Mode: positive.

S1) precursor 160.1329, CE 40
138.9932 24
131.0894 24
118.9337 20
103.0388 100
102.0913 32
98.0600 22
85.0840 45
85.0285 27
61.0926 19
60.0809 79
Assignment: Ion formula C8H18NO2+; adduct and structure open. Much of the strong signal is not assigned to this ion. Elutes at 788 s.

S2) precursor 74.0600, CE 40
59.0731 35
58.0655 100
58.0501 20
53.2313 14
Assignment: Ion formula C3H8NO+; adduct and structure open. Elutes at 765 s.

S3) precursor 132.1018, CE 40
132.1015 2 C6H14NO2+ (precursor)
86.0964 100 C5H12N+ loss of CH2O2
69.0700 7 C5H9+ loss of CH5NO2
Assignment: C6H14NO2+; most likely C6H13NO2 as [M+H]+. No structure assigned. Likely class: Carboxylic acids and derivatives. Estimated probability 0.77. Elutes at 900 s.
Candidates for C6H13NO2 [M+H]+, with the chance of each: Leucine, CC(C)CC(N)C(=O)O: 0.34; Isoleucine, CCC(C)C(N)C(=O)O: 0.08; Norleucine, CCCCC(N)C(=O)O: 0.03; not listed: 0.55

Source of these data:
Organism: Mus musculus
Acquired on: Thermo Q Exactive Orbitrap
Run details: genotype: myeloid Arg1 knockout (LysM-Cre; Arg1fl/fl); material: tumor interstitial fluid (pancreatic ductal adenocarcinoma); chromatography: HILIC; XBridge Amide (100 x 4.6mm,3.5um)
Dataset: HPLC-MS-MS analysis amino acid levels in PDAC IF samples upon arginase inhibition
